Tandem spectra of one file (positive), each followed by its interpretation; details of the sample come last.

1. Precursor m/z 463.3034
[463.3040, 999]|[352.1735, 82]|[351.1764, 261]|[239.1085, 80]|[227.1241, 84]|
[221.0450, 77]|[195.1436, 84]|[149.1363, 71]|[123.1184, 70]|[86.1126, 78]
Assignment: Tentative composition C25H44NaO6+. It comes off at 8.9 min.

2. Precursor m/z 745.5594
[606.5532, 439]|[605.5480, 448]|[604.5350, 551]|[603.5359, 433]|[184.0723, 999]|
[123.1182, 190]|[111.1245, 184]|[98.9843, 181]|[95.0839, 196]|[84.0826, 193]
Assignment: Low-mass fragments fit 123.1182 C9H15+. No confident formula. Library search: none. It comes off at 7.6 min.

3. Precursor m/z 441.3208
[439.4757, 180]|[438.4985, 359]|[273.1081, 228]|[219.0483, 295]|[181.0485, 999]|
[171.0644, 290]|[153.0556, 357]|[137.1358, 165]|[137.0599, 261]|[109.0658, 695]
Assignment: Low-mass fragments fit 109.0658 C7H9O+. No confident formula. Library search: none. It comes off at 9.5 min.

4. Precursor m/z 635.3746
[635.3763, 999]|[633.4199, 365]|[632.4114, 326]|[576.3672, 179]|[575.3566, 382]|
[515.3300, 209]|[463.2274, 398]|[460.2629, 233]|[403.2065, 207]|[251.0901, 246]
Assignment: Losses from the precursor: C2H4O2 to 575.3566. No confident formula. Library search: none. It comes off at 9.0 min.

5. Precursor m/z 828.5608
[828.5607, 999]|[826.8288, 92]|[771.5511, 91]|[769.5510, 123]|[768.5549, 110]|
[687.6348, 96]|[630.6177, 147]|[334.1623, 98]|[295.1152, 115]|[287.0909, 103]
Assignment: Tentative composition C41H83NO13P+. It comes off at 11.0 min.
Fragment ions: 295.1152 C15H19O6+; 828.5607 C41H83NO13P+ precursor

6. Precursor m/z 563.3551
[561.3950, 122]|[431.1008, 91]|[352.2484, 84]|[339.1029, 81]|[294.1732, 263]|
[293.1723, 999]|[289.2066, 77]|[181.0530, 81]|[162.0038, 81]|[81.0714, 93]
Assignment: Tentative composition C30H52NaO8+. It comes off at 7.6 min.
Fragment ions: 293.1723 C15H26NaO4+; 339.1029 C14H20NaO8+

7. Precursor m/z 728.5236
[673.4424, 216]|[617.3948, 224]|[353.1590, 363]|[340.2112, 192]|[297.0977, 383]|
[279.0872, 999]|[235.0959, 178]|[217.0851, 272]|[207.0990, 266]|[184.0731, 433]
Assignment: Tentative composition C40H75NO8P+. It comes off at 10.9 min.

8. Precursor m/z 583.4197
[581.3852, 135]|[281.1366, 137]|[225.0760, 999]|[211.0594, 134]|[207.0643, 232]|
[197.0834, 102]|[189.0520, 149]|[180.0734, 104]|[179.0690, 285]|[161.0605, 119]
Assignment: No confident formula. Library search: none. It comes off at 10.2 min.

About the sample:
Organism listed for the study: Homo sapiens
Instrument: maXis
Preparation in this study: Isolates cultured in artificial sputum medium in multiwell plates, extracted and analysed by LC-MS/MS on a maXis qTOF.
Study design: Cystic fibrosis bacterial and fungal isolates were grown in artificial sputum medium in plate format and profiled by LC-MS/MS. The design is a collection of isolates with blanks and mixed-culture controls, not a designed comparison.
Material: culture
Medium: artificial sputum medium
Dataset: CF Strains ASM Media
Keywords: Cystic Fibrosis, isolates, pathogen
